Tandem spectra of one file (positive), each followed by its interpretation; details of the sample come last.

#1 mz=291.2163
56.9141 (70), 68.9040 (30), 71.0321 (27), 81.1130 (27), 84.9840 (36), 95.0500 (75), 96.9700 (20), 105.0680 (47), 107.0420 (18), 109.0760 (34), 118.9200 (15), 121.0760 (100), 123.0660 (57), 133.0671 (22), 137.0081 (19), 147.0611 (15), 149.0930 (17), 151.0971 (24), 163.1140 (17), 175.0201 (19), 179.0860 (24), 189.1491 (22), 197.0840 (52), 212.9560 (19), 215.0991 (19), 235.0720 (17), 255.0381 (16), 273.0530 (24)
Unknown. tR 1270 s.

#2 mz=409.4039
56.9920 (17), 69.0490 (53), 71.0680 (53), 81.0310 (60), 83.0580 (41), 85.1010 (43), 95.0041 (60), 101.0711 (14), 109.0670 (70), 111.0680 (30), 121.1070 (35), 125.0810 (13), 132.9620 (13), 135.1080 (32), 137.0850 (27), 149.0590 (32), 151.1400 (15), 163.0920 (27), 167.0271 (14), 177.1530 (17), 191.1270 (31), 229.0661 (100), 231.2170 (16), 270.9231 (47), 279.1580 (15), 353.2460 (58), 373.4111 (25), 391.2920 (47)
Not annotated. tR 1271 s.

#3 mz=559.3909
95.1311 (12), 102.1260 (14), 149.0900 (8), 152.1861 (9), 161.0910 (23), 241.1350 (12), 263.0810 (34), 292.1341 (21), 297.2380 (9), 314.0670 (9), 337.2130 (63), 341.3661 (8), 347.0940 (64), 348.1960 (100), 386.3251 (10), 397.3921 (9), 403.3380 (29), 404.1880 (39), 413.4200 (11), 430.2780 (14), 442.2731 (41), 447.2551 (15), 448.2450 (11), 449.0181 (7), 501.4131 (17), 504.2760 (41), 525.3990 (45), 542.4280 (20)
Unknown. tR 1271 s.

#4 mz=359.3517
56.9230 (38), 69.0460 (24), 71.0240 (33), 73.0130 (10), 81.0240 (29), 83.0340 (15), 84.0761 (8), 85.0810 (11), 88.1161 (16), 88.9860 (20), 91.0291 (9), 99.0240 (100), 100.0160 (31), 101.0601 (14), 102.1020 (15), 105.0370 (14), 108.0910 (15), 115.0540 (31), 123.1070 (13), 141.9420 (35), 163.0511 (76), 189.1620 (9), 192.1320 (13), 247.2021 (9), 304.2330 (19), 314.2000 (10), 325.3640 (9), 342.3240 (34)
Mass differences fit NH3 to 342.3240. tR 1271 s.

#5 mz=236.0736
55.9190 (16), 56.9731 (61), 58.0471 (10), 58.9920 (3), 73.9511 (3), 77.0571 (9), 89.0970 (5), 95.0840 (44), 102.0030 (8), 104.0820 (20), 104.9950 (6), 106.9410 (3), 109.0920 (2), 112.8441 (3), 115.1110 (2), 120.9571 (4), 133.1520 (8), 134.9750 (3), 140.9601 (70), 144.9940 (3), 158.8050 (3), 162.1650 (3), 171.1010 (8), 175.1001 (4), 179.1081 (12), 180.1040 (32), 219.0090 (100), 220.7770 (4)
No annotation. tR 1273 s.

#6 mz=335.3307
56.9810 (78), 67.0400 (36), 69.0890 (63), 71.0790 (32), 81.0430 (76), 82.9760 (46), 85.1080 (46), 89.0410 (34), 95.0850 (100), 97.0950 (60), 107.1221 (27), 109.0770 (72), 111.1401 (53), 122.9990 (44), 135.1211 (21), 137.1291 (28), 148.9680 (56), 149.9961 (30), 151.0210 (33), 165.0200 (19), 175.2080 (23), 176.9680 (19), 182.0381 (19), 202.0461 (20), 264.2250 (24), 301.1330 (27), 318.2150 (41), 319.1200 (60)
Unknown. tR 1277 s.

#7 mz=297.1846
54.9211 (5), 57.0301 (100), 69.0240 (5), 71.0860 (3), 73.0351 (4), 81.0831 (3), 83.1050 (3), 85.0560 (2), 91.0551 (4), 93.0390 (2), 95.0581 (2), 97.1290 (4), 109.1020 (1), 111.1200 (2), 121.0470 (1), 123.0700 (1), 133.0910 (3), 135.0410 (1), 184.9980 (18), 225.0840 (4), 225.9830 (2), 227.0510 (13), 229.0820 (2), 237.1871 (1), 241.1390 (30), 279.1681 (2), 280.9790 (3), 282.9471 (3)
Composition C20H25O2+; not identified further. This scan alone may not settle the call. Some main peaks are unassigned, so the spectrum may be mixed. tR 1278 s.

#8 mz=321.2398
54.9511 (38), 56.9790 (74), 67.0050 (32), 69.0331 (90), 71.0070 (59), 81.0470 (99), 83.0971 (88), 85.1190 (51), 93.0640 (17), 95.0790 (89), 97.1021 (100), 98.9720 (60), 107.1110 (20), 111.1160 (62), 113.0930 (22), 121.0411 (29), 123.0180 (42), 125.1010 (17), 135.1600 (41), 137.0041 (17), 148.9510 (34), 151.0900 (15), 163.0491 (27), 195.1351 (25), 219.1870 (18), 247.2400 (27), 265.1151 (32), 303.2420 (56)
No confident match or formula. tR 1278 s.

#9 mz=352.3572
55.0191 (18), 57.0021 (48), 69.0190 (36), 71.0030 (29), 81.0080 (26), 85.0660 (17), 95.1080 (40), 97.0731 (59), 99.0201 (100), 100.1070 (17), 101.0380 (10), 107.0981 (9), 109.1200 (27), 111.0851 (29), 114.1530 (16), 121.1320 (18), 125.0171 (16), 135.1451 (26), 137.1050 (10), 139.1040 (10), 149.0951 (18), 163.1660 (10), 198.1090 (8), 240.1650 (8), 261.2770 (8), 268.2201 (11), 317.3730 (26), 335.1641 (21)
Unassigned. tR 1279 s.

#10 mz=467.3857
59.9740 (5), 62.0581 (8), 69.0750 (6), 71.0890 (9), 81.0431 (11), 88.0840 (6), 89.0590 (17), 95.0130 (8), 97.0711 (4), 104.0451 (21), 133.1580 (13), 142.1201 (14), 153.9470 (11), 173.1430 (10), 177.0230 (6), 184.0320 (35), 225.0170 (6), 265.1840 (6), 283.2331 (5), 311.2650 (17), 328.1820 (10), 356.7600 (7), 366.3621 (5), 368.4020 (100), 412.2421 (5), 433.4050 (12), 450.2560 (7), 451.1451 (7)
Ion formula probably C30H52NaO2+. tR 1279 s.

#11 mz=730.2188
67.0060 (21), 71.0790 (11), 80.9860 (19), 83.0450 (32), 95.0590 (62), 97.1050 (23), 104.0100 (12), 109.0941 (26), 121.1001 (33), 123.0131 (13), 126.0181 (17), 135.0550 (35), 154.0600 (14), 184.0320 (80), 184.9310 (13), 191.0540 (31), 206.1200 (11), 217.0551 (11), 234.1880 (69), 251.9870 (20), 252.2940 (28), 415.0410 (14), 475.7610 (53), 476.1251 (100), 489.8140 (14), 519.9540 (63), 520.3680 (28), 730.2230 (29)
No annotation. tR 1281 s.

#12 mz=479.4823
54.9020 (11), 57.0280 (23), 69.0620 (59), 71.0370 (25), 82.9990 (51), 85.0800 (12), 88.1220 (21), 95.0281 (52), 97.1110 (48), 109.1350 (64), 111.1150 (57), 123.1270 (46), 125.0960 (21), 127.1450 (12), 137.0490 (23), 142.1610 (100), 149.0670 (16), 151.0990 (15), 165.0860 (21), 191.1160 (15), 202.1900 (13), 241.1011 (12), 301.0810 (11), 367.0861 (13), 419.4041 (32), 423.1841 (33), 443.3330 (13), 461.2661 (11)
Unassigned. tR 1284 s.

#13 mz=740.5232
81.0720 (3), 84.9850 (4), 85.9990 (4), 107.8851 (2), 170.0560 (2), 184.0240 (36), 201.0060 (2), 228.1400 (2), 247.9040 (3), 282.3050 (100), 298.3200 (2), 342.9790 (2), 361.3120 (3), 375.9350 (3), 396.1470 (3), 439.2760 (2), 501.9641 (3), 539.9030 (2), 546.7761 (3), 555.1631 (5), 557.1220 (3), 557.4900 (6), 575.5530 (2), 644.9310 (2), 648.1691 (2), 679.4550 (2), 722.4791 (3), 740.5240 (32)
Ion formula probably C41H75NO8P+. Some main peaks are unassigned, so the spectrum may be mixed. tR 1285 s.

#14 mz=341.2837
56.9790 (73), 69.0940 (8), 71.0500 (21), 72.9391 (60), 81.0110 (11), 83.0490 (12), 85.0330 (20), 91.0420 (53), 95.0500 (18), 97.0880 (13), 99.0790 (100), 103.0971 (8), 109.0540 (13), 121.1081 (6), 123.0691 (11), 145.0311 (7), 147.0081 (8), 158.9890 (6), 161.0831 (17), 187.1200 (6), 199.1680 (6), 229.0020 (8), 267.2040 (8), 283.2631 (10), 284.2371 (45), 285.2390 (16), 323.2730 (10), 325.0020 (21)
Mass differences fit H2O to 323.2730. tR 1288 s.

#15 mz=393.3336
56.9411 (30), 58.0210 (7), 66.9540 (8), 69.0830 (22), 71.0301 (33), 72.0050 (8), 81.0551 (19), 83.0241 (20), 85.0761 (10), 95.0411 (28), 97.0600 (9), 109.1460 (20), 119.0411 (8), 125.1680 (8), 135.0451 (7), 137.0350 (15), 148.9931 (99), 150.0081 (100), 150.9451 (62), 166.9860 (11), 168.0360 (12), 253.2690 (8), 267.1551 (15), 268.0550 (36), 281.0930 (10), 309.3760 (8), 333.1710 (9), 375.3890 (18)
Unknown. tR 1290 s.

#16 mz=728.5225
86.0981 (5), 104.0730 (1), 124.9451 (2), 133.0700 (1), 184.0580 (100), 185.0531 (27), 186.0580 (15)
Composition C40H75NO8P+; not identified further. This scan alone may not settle the call. tR 1291 s.

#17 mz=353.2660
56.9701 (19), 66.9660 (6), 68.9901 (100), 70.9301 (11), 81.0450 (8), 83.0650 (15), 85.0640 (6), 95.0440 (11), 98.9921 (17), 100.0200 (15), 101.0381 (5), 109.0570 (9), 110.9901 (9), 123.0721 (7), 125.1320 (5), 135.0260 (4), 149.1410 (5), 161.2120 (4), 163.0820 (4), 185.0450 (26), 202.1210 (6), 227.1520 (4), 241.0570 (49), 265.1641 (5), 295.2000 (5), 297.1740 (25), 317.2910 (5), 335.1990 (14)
Unknown. tR 1292 s.

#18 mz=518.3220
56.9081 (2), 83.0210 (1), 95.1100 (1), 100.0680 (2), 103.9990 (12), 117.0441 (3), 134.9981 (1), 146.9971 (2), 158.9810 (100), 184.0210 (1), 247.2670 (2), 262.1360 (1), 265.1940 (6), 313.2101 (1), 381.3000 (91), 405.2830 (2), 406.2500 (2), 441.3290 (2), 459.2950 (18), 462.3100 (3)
A weak lead: LPC 16:0, C24H50NO7P, [M+Na]+. This ion alone may not settle the call. tR 1294 s.
Fragment ions: m/z 381.3000 C23H41O4+ | m/z 265.1940 C20H25+ | m/z 158.9810 C3H5NaO4P+

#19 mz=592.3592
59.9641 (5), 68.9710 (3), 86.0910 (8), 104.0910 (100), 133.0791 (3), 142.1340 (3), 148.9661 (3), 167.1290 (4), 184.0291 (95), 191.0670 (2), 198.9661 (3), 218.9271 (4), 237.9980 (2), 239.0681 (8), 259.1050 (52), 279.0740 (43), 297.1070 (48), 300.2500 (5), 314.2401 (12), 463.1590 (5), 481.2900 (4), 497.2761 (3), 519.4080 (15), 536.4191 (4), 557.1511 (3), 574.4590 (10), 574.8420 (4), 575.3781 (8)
Ion formula probably C27H56NNaO9P+. This ion alone may not settle the call. tR 1298 s.
Fragment ions: m/z 297.1070 C9H23NaO7P+ | m/z 259.1050 C11H17NO6+•

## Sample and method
Source: Homo sapiens
Instrument: Orbitrap Eclipse
Material: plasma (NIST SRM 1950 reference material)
Method: MS/MS in quadrupole linear ion trap
Project: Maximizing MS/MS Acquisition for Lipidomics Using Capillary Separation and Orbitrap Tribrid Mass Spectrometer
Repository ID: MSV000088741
